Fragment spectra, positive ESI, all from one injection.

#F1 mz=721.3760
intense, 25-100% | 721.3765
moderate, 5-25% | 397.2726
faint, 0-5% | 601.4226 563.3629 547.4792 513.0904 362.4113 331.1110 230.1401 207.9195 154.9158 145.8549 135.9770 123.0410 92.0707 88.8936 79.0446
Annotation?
Losses from the precursor: C12H20O10 to 397.2726. Low-mass fragments fit 92.0707 C3H10NO2+. It comes off at 12.9 min.

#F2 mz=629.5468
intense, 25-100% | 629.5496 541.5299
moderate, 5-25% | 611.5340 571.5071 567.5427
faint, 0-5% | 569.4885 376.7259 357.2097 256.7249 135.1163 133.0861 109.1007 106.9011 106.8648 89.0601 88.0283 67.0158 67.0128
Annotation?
Low-mass fragments fit 135.1163 C10H15+, 109.1007 C8H13+. It comes off at 13.0 min.

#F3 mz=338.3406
intense, 25-100% | 338.3407 [C22H44NO+ (precursor)] 256.2628 [C16H34NO+ (loss of C6H10)]
moderate, 5-25% | 257.2661
Best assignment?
Likely N-cyclohexylhexadecanamide, CCCCCCCCCCCCCCCC(=O)NC1CCCCC1 or a close isomer (C22H43NO, [M+H]+). Class: Fatty Acyls. (p = 0.75). It comes off at 11.3 min.
Possible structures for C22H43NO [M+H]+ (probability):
N-cyclohexylhexadecanamide, CCCCCCCCCCCCCCCC(=O)NC1CCCCC1 (0.75)
something else (0.25)

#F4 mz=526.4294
intense, 25-100% | 177.1113 133.0853 89.0591
moderate, 5-25% | 327.2000 [C14H31O8+] 117.0905 [C6H13O2+] 107.0696 [C4H11O3+] 85.1007 [C6H13+] 73.0643 [C4H9O+] 71.0851 [C5H11+] 57.0700 [C4H9+]
faint, 0-5% | 526.4263 [C27H60NO8+ (precursor)] 283.1736 271.2621 239.1492 221.1374 195.1222 183.2096 151.0956 130.0857 113.1318 111.1164 99.1160 97.1005 87.0436 [C4H7O2+] 83.0849
Best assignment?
Tentatively CCCCCCCCCCCCCOCCOCCOCCOCCOCCOCCOCCO or a related isomer (C27H56O8, [M+NH4]+). Class: Organooxygen compounds. (p = 0.68). It comes off at 11.4 min.
Possible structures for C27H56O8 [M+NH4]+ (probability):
CCCCCCCCCCCCCOCCOCCOCCOCCOCCOCCOCCO (0.68)
CC(C)CCCCCCCCCCOCCOCCOCCOCCOCCOCCOCCO (0.04)
something else (0.28)

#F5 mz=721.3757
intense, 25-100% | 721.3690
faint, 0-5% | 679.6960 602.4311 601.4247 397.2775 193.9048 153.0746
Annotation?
Tentative formulas, best first: C42H59O6P2+ (score 0.11, explains 73%). It comes off at 12.1 min.

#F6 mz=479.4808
intense, 25-100% | 151.1477 [C11H19+] 137.1321 [C10H17+] 125.1321 [C9H17+] 123.1164 [C9H15+] 111.1164 [C8H15+] 109.1007 [C8H13+] 97.1007 [C7H13+] 95.0851 [C7H11+] 83.0851 [C6H11+] 69.0695 [C5H9+]
moderate, 5-25% | 233.2253 [C17H29+] 193.1945 [C14H25+] 191.1789 [C14H23+] 179.1788 [C13H23+] 177.1629 [C13H21+] 165.1633 [C12H21+] 163.1478 [C12H19+] 149.1321 [C11H17+] 139.1478 [C10H19+] 135.1161 [C10H15+] 127.1114 [C8H15O+] 85.1007 [C6H13+] 85.0644 [C5H9O+] 81.0695 [C6H9+] 71.0851 [C5H11+] 57.0695 [C4H9+]
faint, 0-5% | 235.2410 221.2252 207.2101 [C15H27+] 205.1959 153.1635 [C11H21+] 142.9382 121.1008 [C9H13+] 107.0849 67.0538 [C5H7+] 55.0544
Which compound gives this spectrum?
Ion formula probably C32H63O2+. (p = 0.78). It comes off at 12.7 min.

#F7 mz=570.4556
intense, 25-100% | 133.0854 [C6H13O3+] 89.0592 [C4H9O2+]
moderate, 5-25% | 570.4473 177.1117 [C8H17O4+] 117.0908 [C6H13O2+] 107.0699 [C4H11O3+] 87.0437 [C4H7O2+] 85.1007 [C6H13+] 71.0851 [C5H11+] 57.0701 [C4H9+]
faint, 0-5% | 371.2301 271.2632 239.1499 221.1388 131.0690 130.0853 113.1319 111.1164 99.1163 97.1007 83.0851 73.0645
Identity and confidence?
Tentatively CCCCCCCCCCCCCOCCOCCOCCOCCOCCOCCOCCOCCO or a related isomer (C29H60O9, [M+NH4]+). (p = 0.52). It comes off at 11.4 min.
Possible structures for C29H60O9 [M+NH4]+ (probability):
CCCCCCCCCCCCCOCCOCCOCCOCCOCCOCCOCCOCCO (0.32)
CC(C)CCCCCCCCCCOCCOCCOCCOCCOCCOCCOCCOCCO (0.10)
something else (0.58)

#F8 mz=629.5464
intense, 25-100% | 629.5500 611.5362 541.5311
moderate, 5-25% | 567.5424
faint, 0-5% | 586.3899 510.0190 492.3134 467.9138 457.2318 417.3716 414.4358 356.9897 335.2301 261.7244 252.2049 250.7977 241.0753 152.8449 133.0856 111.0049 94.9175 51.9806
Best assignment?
Losses from the precursor: H2O to 611.5362. Low-mass fragments fit 133.0856 C6H13O3+. It comes off at 13.2 min.

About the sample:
Source given for the study: environmental samples
Acquired on: LTQ Orbitrap Elite
Material: sea spray aerosol on filter
Data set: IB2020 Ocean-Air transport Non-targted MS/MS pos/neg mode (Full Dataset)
